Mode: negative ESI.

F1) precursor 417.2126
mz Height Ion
59.0137 1.00 C2H3O2-
410.8040 0.17
125.0471 0.16
52.9513 0.16
78.9974 0.16
135.8681 0.16
Result: Composition C20H33O9-; not identified further. A better scan would help confirm this. Estimated probability 0.95. Retention time: 1694 s. Energy setting: 30.

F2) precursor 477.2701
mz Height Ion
59.0139 1.00 C2H3O2-
61.9884 0.53
76.8767 0.39
99.0450 0.35 C5H7O2-
102.8972 0.31
Result: Tentative composition C23H41O10-. This ion alone may not settle the call. Estimated probability 0.54. The spectrum may be mixed. Retention time: 1692 s. Energy setting: 30.

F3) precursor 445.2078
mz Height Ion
59.0138 1.00 C2H3O2-
256.9937 0.30
193.1909 0.30
Result: Tentative composition C21H33O10-. This ion alone may not settle the call. Estimated probability 0.85. The spectrum may be mixed. Retention time: 1691 s. Energy setting: 30.

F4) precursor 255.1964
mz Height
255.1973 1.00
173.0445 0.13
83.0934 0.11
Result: Composition C15H27O3-; not identified further. A better scan would help confirm this. The spectrum may be mixed. Retention time: 1692 s. Energy setting: 30.

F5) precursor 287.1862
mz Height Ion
59.0138 1.00 C2H3O2-
227.9734 0.16
124.8782 0.16
102.8702 0.15
180.0591 0.15
87.0087 0.15 C3H3O3-
264.7870 0.14
64.0665 0.14
Result: Composition C15H27O5-; not identified further. A better scan would help confirm this. Estimated probability 0.98. The spectrum may be mixed. Retention time: 1693 s. Energy setting: 30.

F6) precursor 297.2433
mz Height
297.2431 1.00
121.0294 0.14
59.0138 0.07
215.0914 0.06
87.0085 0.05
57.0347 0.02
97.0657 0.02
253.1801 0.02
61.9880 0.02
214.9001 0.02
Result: Composition C18H33O3-; not identified further. The spectrum may be mixed. Retention time: 1692 s. Energy setting: 30.

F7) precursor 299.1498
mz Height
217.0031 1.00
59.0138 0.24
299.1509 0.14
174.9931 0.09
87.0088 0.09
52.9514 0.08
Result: Tentative composition C15H23O6-. This ion alone may not settle the call. Much of the strong signal is not assigned to this ion. The spectrum may be mixed. Retention time: 1692 s. Energy setting: 30.

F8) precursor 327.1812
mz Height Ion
59.0138 1.00 C2H3O2-
67.0255 0.56
113.0246 0.55 C5H5O3-
86.0035 0.48
Result: Tentative composition C17H27O6-. Estimated probability 0.79. The spectrum may be mixed. Retention time: 1693 s. Energy setting: 30.

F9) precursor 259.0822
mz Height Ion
87.0089 1.00 C3H3O3-
59.0139 0.70 C2H3O2-
155.9457 0.29
Result: Likely formula C11H16O7 ([M-H]-, ion C11H15O7-). Estimated probability 0.72. The spectrum may be mixed. Retention time: 1691 s. Energy setting: 30.

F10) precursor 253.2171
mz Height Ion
253.2175 1.00 C16H29O2- (precursor)
209.1555 0.44 C13H21O2- loss of C3H8
139.8964 0.13
130.9728 0.11
187.8479 0.11
Result: Likely formula C16H30O2 ([M-H]-, ion C16H29O2-). Estimated probability 0.83. The spectrum may be mixed. Retention time: 1691 s. Energy setting: 30.

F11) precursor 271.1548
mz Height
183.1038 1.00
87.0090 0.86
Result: Composition C14H23O5-; not identified further. A better scan would help confirm this. The spectrum may be mixed. Retention time: 1693 s. Energy setting: 30.

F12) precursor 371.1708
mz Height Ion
59.0139 1.00 C2H3O2-
101.1288 0.27
106.0270 0.26
106.9650 0.25
Result: Tentative composition C18H27O8-. Estimated probability 0.85. The spectrum may be mixed. Retention time: 1693 s. Energy setting: 30.

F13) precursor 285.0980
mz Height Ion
87.0091 1.00 C3H3O3-
59.0139 0.88 C2H3O2-
136.0928 0.54
224.1919 0.51
Result: Tentative composition C13H17O7-. Estimated probability 0.64. The spectrum may be mixed. Retention time: 1692 s. Energy setting: 30.

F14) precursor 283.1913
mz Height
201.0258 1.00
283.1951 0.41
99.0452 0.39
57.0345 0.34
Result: Composition C16H27O4-; not identified further. A better scan would help confirm this. The spectrum may be mixed. Retention time: 1691 s. Energy setting: 30.

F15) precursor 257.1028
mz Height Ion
87.0087 1.00 C3H3O3-
257.1061 0.99
57.0345 0.54 C3H5O-
56.9950 0.42
Result: Tentative composition C12H17O6-. Estimated probability 0.90. Retention time: 1691 s. Energy setting: 30.

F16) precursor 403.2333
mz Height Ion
59.0139 1.00 C2H3O2-
87.0086 0.41 C3H3O3-
197.9697 0.38
61.9883 0.34
136.9485 0.33
316.1232 0.33
Result: Tentative composition C20H35O8-. Estimated probability 0.68. The spectrum may be mixed. Retention time: 1692 s. Energy setting: 30.

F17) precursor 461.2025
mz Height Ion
59.0138 1.00 C2H3O2-
113.0603 0.34 C6H9O2-
244.2100 0.30
61.9885 0.28
57.9261 0.28
Result: Tentative composition C21H33O11-. A better scan would help confirm this. Estimated probability 0.90. The spectrum may be mixed. Retention time: 1695 s. Energy setting: 30.

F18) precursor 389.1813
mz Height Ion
59.0137 1.00 C2H3O2-
364.3759 0.26
244.9902 0.24
231.7642 0.22
97.0283 0.18
Result: Tentative composition C18H29O9-. Estimated probability 0.68. Retention time: 1694 s. Energy setting: 30.

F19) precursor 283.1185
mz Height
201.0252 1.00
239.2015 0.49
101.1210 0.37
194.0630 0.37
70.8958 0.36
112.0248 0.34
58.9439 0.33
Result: Tentative composition C14H19O6-. A better scan would help confirm this. The spectrum may be mixed. Retention time: 1694 s. Energy setting: 30.

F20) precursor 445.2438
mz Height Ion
59.0139 1.00 C2H3O2-
87.0087 0.38 C3H3O3-
263.8995 0.32
109.0355 0.25
Result: Tentative composition C22H37O9-. Estimated probability 0.72. The spectrum may be mixed. Retention time: 1693 s. Energy setting: 30.

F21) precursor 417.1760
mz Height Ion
59.0139 1.00 C2H3O2-
139.0764 0.22 C8H11O2-
167.0527 0.21
317.3529 0.21
326.0730 0.20
155.9344 0.19
197.1628 0.16
Result: Composition C19H29O10-; not identified further. A better scan would help confirm this. Estimated probability 0.91. The spectrum may be mixed. Retention time: 1695 s. Energy setting: 30.

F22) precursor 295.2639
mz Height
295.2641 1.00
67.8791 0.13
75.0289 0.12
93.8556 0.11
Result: Tentative composition C19H35O2-. A better scan would help confirm this. Retention time: 1692 s. Energy setting: 30.

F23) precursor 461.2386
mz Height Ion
59.0139 1.00 C2H3O2-
99.0451 0.28 C5H7O2-
250.7200 0.26
154.2030 0.24
Result: Tentative composition C22H37O10-. Estimated probability 0.89. The spectrum may be mixed. Retention time: 1692 s. Energy setting: 30.

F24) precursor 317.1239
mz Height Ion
59.0138 1.00 C2H3O2-
99.0452 0.36 C5H7O2-
235.9749 0.32
234.9767 0.32
87.0086 0.23 C3H3O3-
141.0166 0.22
57.0346 0.19 C3H5O-
113.0614 0.17 C6H9O2-
85.0482 0.10
Result: Tentative composition C14H21O8-. This ion alone may not settle the call. Estimated probability 0.76. The spectrum may be mixed. Retention time: 1692 s. Energy setting: 30.

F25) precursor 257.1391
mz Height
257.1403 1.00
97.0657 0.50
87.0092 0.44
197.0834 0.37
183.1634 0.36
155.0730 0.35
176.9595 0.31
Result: Tentative composition C13H21O5-. A better scan would help confirm this. The spectrum may be mixed. Retention time: 1692 s. Energy setting: 30.

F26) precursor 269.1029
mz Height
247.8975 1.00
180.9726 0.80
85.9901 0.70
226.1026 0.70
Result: Tentative composition C13H17O6-. A better scan would help confirm this. The spectrum may be mixed. Retention time: 1693 s. Energy setting: 30.

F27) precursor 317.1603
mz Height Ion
59.0138 1.00 C2H3O2-
234.9764 0.37
99.0454 0.34 C5H7O2-
317.1608 0.28 C15H25O7- (precursor)
235.9734 0.24
87.0091 0.22 C3H3O3-
141.0177 0.14
190.0899 0.11
90.9086 0.10
Result: Composition C15H25O7-; not identified further. A better scan would help confirm this. Estimated probability 0.95. Retention time: 1695 s. Energy setting: 30.

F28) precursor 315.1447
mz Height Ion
59.0138 1.00 C2H3O2-
315.1438 0.35 C15H23O7- (precursor)
87.0090 0.19 C3H3O3-
142.1445 0.15
57.0347 0.14 C3H5O-
Result: Tentative composition C15H23O7-. Estimated probability 0.79. Retention time: 1691 s. Energy setting: 30.

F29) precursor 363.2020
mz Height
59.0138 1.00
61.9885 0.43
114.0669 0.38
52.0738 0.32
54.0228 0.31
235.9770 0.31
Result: Tentative composition C17H31O8-. A better scan would help confirm this. Much of the strong signal is not assigned to this ion. The spectrum may be mixed. Retention time: 1694 s. Energy setting: 30.

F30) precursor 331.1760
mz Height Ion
59.0138 1.00 C2H3O2-
271.1189 0.14 C13H19O6- loss of C3H8O
71.8929 0.09
67.9430 0.08
Result: Tentative composition C16H27O7-. Estimated probability 0.85. The spectrum may be mixed. Retention time: 1695 s. Energy setting: 30.

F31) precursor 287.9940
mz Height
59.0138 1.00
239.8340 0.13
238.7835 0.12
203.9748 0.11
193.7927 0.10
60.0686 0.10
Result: Formula candidates: C8H8N3O5P2- 0.09. Retention time: 1691 s. Energy setting: 30.

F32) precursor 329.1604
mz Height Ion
59.0138 1.00 C2H3O2-
329.1619 0.55 C16H25O7- (precursor)
87.0091 0.30 C3H3O3-
143.0721 0.26 C7H11O3-
306.8578 0.19
Result: Composition C16H25O7-; not identified further. A better scan would help confirm this. Estimated probability 0.92. The spectrum may be mixed. Retention time: 1694 s. Energy setting: 30.

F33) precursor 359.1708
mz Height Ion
59.0138 1.00 C2H3O2-
87.0088 0.24 C3H3O3-
217.0041 0.20
291.0854 0.17
Result: Tentative composition C17H27O8-. Estimated probability 0.85. Retention time: 1694 s. Energy setting: 30.

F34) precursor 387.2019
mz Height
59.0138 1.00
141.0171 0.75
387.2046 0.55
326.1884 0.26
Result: Tentative composition C19H31O8-. The spectrum may be mixed. Retention time: 1692 s. Energy setting: 30.

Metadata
Organism: Caenorhabditis elegans
Instrument: Thermo Orbitrap ID-X Tribrid
Medium: NGM plates with OP50, 51 mM NaCl
Genotype: osm-8(dr170) mutant
Method: negative mode lipidomics, C18
Material: whole worms (day 1 adults)
Time: day 1 adult
This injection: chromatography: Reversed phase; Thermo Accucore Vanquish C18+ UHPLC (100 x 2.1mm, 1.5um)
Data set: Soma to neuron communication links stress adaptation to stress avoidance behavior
